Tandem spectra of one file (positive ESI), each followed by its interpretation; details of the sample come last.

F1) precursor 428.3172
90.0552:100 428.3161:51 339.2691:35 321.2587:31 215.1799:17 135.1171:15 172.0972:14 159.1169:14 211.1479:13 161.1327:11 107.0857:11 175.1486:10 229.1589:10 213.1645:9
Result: [M+H-2H2O]+ of C27H45NO5; probably Alanine conjugated chenodeoxycholic acid, CC(NC(=O)CCC(C)C1CCC2C3C(O)CC4CC(O)CCC4(C)C3CCC12C)C(=O)O or a near isomer. Likely class: Steroids and steroid derivatives. Elutes at 265 s.
Ranked candidates for C27H45NO5 [M+H-2H2O]+: 0.14 Ala-DCA, CC(NC(=O)CCC(C)C1CCC2C3CCC4CC(O)CCC4(C)C3CC(O)C12C)C(=O)O; 0.09 Ala-HDCA, CC(NC(=O)CCC(C)C1CCC2C3CC(O)C4CC(O)CCC4(C)C3CCC12C)C(=O)O (in silico); 0.08 Alanine conjugated chenodeoxycholic acid, CC(NC(=O)CCC(C)C1CCC2C3C(O)CC4CC(O)CCC4(C)C3CCC12C)C(=O)O; 0.69 none of these
Peak formulas, by exact mass: 428.3161 C27H42NO3+ (precursor); 339.2691 C24H35O+ (C3H7NO2 lost); 321.2587 C24H33+; 229.1589 C16H21O+; 215.1799 C16H23+; 213.1645 C16H21+; 211.1479 C16H19+; 175.1486 C13H19+; 172.0972 C8H14NO3+; 161.1327 C12H17+; 159.1169 C12H15+; 135.1171 C10H15+; 107.0857 C8H11+; 90.0552 C3H8NO2+

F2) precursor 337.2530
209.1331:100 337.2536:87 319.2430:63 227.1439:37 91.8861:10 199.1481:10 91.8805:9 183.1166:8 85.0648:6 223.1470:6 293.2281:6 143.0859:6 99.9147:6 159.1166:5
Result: Ion formula probably C24H33O+. Elutes at 160 s.
Peak formulas, by exact mass: 337.2536 C24H33O+ (precursor); 319.2430 C24H31+ (H2O lost); 227.1439 C16H19O+; 209.1331 C16H17+; 199.1481 C15H19+; 183.1166 C14H15+; 159.1166 C12H15+; 143.0859 C11H11+; 85.0648 C5H9O+

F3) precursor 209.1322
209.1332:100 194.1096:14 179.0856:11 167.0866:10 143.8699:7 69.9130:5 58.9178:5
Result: Ion formula probably C16H17+. Possibly formed in the source. Elutes at 172 s.
Peak formulas, by exact mass: 209.1332 C16H17+ (precursor); 194.1096 C15H14+•; 179.0856 C14H11+ (C2H6 lost); 167.0866 C13H11+ (C3H6 lost)

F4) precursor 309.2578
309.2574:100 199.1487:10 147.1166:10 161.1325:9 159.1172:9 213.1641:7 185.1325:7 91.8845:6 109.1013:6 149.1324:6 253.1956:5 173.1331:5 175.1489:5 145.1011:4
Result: Ion formula probably C23H33+. This spectrum alone may not be enough to confirm it. Elutes at 208 s.
Peak formulas, by exact mass: 309.2574 C23H33+ (precursor); 253.1956 C19H25+ (C4H8 lost); 213.1641 C16H21+ (C7H12 lost); 199.1487 C15H19+; 185.1325 C14H17+; 175.1489 C13H19+; 173.1331 C13H17+; 161.1325 C12H17+; 159.1172 C12H15+; 149.1324 C11H17+; 147.1166 C11H15+; 145.1011 C11H13+; 109.1013 C8H13+

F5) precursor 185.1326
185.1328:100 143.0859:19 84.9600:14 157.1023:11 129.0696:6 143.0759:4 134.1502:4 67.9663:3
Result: Ion formula probably C14H17+. This spectrum alone may not be enough to confirm it. Elutes at 172 s.
Peak formulas, by exact mass: 185.1328 C14H17+ (precursor); 157.1023 C12H13+ (C2H4 lost); 143.0859 C11H11+ (C3H6 lost); 129.0696 C10H9+ (C4H8 lost)

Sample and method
MS platform: Q Exactive
Study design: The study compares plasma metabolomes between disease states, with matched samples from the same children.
Material: standard mix of compounds
Run type: standard
Method: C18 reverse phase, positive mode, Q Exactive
Extract: methanol-water 1:1
Dataset: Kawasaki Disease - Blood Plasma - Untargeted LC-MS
